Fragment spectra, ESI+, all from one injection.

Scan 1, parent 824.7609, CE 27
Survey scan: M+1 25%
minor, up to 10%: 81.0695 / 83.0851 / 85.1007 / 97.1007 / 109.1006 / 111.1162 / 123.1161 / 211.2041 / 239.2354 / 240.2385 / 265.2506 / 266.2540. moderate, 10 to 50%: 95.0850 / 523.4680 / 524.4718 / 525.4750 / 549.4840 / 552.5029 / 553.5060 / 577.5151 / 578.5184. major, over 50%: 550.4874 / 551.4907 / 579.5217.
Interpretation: Tentative composition C51H100NO6+. What was isolated is the M+2 isotope of that ion. (p = 0.81). Retention time: 888 s.

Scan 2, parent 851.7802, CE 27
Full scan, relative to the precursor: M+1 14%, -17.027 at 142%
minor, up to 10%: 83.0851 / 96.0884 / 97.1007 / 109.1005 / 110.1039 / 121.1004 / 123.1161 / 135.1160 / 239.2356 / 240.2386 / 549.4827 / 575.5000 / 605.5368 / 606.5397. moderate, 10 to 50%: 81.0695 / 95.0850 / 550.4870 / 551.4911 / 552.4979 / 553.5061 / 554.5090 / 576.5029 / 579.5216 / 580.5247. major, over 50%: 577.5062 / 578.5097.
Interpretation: Tentative composition C52H103N2O6+. This ion alone may not settle the call. (p = 0.75). Retention time: 889 s.
Peak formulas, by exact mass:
  606.5397 = C38H72NO4+
  580.5247 = C36H70NO4+
  578.5097 = C36H68NO4+
  575.5000 = C32H67N2O6+
  554.5090 = C34H68NO4+
  552.4979 = C34H66NO4+
  239.2356 = C16H31O+
  135.1160 = C10H15+
  123.1161 = C9H15+
  121.1004 = C9H13+
  109.1005 = C8H13+
  97.1007 = C7H13+
  95.0850 = C7H11+
  83.0851 = C6H11+
  81.0695 = C6H9+

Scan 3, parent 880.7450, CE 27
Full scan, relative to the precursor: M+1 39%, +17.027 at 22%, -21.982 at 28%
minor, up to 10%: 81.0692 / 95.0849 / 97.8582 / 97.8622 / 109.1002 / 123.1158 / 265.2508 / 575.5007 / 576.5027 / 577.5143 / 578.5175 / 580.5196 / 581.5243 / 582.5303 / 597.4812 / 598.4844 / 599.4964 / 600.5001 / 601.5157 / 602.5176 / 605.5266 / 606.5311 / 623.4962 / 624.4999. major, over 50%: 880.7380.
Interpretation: Tentative composition C55H100NaO6+. Retention time: 890 s.

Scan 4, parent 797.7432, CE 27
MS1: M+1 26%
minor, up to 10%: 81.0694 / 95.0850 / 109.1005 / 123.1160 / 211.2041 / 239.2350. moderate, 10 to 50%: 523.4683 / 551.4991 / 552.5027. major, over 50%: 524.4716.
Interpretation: Tentative composition C49H98NO6+. What was isolated is the M+1 isotope of that ion. Retention time: 890 s.

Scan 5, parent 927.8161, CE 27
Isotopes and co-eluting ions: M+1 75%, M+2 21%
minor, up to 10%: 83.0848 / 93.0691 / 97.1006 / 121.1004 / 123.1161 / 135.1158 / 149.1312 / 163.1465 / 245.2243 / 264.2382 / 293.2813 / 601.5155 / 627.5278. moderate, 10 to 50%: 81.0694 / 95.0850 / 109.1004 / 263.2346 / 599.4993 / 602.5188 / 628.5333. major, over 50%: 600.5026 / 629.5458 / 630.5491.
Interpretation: Tentative composition C59H108NO6+. Retention time: 891 s.

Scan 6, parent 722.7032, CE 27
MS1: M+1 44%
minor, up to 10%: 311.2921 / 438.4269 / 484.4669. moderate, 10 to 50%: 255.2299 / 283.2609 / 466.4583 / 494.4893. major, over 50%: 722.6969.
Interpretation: Tentative composition C46H92NO4+. (p = 0.53). Retention time: 891 s.
Peak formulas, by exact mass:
  722.6969 = C46H92NO4+ (precursor)
  494.4893 = C32H64NO2+
  484.4669 = C30H62NO3+
  466.4583 = C30H60NO2+
  438.4269 = C28H56NO2+
  311.2921 = C20H39O2+
  283.2609 = C18H35O2+
  255.2299 = C16H31O2+

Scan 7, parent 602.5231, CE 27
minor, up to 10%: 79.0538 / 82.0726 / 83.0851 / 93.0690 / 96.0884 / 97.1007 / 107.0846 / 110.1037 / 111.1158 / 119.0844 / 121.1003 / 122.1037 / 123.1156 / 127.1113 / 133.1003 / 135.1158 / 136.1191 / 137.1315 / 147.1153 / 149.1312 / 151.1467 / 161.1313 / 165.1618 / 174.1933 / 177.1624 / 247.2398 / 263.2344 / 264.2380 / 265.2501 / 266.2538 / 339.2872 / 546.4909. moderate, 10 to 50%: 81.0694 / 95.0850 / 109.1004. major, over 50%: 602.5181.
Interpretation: By mass alone: 161.1313 C12H17+, 137.1315 C10H17+, 135.1158 C10H15+, 133.1003 C10H13+, 121.1003 C9H13+, 111.1158 C8H15+, 109.1004 C8H13+, 107.0846 C8H11+, 97.1007 C7H13+, 95.0850 C7H11+, 93.0690 C7H9+, 83.0851 C6H11+, 81.0694 C6H9+, 79.0538 C6H7+. Retention time: 891 s.

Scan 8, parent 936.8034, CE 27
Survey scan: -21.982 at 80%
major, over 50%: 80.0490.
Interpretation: Tentative composition C60H106NO6+. A better scan would help confirm this. (p = 0.81). Retention time: 892 s.

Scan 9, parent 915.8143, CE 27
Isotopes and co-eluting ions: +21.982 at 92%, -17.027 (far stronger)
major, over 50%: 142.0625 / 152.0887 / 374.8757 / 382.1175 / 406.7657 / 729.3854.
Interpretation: Tentative composition C58H108NO6+. What was isolated is the M+1 isotope of that ion. Retention time: 893 s.

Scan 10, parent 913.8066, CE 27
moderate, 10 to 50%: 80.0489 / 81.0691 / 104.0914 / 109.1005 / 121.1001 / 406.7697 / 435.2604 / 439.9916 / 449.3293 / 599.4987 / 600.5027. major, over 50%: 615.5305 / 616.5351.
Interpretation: Tentative composition C58H106NO6+. What was isolated is the M+1 isotope of that ion. (p = 0.84). Retention time: 893 s.

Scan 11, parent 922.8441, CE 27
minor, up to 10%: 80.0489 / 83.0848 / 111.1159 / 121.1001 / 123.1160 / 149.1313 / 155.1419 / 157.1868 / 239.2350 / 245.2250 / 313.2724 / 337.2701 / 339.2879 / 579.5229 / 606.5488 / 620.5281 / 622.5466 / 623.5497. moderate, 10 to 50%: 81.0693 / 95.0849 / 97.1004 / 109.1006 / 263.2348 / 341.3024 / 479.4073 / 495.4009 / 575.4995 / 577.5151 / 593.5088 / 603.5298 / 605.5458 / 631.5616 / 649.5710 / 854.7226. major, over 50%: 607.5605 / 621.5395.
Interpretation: By mass alone: 149.1313 C11H17+, 123.1160 C9H15+, 111.1159 C8H15+, 109.1006 C8H13+, 97.1004 C7H13+, 95.0849 C7H11+, 83.0848 C6H11+, 81.0693 C6H9+, 80.0489 C5H6N+. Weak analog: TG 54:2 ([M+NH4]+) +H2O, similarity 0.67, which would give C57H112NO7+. Retention time: 894 s.

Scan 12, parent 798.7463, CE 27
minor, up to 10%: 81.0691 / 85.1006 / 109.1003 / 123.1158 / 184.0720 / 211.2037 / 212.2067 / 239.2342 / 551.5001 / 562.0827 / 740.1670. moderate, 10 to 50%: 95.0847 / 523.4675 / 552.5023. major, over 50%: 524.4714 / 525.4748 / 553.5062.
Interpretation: By mass alone: 123.1158 C9H15+, 109.1003 C8H13+, 95.0847 C7H11+, 81.0691 C6H9+. Retention time: 895 s.

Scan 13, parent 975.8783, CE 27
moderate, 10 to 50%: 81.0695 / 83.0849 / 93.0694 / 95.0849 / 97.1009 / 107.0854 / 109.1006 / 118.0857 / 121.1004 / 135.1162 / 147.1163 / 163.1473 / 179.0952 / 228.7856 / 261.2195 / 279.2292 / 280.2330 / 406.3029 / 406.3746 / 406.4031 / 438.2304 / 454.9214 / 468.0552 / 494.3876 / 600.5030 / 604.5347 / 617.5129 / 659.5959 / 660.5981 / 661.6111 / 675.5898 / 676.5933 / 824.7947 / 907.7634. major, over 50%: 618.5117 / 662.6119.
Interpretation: By mass alone: 163.1473 C12H19+, 147.1163 C11H15+, 135.1162 C10H15+, 121.1004 C9H13+, 118.0857 C5H12NO2+, 109.1006 C8H13+, 107.0854 C8H11+, 97.1009 C7H13+, 95.0849 C7H11+, 93.0694 C7H9+, 83.0849 C6H11+, 81.0695 C6H9+. Retention time: 895 s.

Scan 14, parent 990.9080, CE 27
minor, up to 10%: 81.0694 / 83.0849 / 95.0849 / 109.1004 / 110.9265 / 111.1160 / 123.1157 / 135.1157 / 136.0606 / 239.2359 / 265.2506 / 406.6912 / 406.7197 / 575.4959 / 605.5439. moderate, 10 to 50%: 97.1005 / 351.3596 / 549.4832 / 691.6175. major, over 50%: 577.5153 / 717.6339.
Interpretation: Tentative composition C62H120NO7+. Retention time: 895 s.
Peak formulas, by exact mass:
  717.6339 = C46H85O5+
  691.6175 = C44H83O5+
  605.5439 = C39H73O4+
  577.5153 = C37H69O4+
  575.4959 = C37H67O4+
  549.4832 = C35H65O4+
  351.3596 = C24H47O+
  265.2506 = C18H33O+
  239.2359 = C16H31O+
  135.1157 = C10H15+
  123.1157 = C9H15+
  111.1160 = C8H15+
  109.1004 = C8H13+
  97.1005 = C7H13+
  95.0849 = C7H11+
  83.0849 = C6H11+
  81.0694 = C6H9+

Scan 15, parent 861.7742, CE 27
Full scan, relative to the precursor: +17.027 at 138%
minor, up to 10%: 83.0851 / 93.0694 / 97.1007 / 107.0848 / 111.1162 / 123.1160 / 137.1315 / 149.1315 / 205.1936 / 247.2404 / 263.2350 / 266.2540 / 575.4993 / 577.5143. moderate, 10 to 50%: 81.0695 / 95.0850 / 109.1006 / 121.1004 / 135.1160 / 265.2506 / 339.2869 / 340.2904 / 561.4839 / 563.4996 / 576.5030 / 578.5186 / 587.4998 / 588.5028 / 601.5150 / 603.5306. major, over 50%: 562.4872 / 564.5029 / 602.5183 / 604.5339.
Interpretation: Tentative composition C54H102NO6+. Retention time: 896 s.

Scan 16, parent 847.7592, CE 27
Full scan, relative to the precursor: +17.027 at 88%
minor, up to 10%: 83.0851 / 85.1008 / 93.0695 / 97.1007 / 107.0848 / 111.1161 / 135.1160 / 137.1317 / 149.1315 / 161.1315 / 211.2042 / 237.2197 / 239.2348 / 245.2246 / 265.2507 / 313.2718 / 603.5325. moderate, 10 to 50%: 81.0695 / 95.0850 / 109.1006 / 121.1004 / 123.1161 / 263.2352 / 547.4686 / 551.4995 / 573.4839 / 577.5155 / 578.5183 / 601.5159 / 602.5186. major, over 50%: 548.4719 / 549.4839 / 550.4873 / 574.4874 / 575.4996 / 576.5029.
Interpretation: Tentative composition C53H100NO6+. Retention time: 896 s.

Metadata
Organism or sample type: Helicoverpa armigera
MS platform: Thermo Fusion Tribrid Orbitrap
Sample metadata: medium: artificial diet; material: whole larvae; method: positive mode; treatment: artificial diet (control); time: late response (48 h); sample source: Late
Project: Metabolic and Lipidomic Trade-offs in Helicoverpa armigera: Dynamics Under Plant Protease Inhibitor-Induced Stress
